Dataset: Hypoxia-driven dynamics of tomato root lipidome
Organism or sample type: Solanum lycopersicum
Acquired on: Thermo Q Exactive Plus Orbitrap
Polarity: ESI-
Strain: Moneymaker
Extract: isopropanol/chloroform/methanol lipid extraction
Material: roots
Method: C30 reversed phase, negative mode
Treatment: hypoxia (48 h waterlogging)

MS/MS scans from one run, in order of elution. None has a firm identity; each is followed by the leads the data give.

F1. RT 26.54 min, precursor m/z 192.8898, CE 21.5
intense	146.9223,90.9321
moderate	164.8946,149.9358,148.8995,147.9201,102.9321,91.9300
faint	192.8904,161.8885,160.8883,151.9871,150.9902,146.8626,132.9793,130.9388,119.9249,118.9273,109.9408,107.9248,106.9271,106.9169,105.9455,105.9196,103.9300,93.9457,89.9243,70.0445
Reads as inorganic or metal-containing ion. The spectrum may be mixed.

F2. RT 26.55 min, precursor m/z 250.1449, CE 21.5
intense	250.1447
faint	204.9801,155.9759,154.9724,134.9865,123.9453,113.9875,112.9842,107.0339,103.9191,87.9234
Reads as inorganic or metal-containing ion. The spectrum may be mixed.

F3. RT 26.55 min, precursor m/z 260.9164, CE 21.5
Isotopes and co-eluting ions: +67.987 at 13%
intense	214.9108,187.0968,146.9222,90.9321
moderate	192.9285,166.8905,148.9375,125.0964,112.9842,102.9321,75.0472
Reads as inorganic or metal-containing ion.

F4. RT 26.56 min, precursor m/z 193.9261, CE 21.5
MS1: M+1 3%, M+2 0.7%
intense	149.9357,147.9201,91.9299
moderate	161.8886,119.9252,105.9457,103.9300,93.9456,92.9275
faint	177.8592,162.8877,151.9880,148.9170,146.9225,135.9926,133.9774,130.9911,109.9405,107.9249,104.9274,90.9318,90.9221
Reads as inorganic or metal-containing ion.

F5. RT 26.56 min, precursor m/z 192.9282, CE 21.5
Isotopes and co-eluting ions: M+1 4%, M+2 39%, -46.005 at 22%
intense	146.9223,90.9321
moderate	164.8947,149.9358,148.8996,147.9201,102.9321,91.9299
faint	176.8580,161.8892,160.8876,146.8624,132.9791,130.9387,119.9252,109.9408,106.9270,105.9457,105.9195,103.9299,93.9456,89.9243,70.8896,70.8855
Reads as inorganic or metal-containing ion.

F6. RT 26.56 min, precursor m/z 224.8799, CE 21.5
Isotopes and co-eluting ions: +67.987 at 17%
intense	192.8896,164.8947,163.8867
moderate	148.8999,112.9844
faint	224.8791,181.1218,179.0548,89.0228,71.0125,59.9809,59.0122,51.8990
Reads as inorganic or metal-containing ion.

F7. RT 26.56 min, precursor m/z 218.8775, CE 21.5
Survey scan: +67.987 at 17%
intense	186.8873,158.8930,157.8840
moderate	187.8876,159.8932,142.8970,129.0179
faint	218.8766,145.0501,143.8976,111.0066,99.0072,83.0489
Reads as inorganic or metal-containing ion.

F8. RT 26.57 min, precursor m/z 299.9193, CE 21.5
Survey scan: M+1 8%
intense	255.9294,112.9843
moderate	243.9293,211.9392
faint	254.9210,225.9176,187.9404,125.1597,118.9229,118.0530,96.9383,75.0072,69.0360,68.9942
Reads as inorganic or metal-containing ion.

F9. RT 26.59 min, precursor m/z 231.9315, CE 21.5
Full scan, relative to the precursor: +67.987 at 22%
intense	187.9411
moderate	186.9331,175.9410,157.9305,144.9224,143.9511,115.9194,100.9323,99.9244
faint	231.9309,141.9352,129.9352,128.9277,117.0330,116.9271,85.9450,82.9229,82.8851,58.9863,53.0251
Reads as inorganic or metal-containing ion.

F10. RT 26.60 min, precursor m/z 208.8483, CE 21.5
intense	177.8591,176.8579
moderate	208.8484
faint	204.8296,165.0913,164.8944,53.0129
Reads as inorganic or metal-containing ion.

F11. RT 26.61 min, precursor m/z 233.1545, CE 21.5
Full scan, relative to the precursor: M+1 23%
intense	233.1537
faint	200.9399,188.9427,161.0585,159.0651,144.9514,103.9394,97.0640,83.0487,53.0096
Reads as inorganic or metal-containing ion. This scan alone may not settle the call.

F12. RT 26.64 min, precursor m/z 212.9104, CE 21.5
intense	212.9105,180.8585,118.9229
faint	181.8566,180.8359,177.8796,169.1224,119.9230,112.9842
Reads as inorganic or metal-containing ion.

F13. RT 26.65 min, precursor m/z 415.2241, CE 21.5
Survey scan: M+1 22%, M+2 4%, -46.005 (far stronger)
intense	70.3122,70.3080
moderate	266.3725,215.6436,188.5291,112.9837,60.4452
Tentative composition C23H31N2O5-. Another ion of the same compound would help confirm this. Some main peaks are unassigned, so the spectrum may be mixed.

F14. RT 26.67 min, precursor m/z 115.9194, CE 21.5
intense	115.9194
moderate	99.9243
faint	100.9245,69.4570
Reads as inorganic or metal-containing ion. This scan alone may not settle the call.

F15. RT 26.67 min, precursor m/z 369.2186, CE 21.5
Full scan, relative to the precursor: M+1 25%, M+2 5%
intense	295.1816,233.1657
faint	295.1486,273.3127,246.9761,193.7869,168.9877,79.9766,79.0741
Tentative composition C22H29N2O3-. This scan alone may not settle the call.
Peaks:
  295.1816 = C19H23N2O-
  233.1657 = C14H21N2O-

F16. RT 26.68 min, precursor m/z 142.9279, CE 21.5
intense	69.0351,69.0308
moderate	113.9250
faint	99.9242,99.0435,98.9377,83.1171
Reads as inorganic or metal-containing ion. This scan alone may not settle the call. The spectrum may be mixed.

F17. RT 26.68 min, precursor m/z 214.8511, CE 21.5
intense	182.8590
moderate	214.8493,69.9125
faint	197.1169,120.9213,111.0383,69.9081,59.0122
Reads as inorganic or metal-containing ion. The spectrum may be mixed.

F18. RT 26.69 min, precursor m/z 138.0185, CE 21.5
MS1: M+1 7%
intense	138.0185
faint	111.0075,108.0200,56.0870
Reads as inorganic or metal-containing ion. This scan alone may not settle the call.

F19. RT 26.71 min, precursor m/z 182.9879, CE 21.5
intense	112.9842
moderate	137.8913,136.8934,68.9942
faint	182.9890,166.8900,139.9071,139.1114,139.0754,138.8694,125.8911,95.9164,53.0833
Reads as inorganic or metal-containing ion. The spectrum may be mixed.
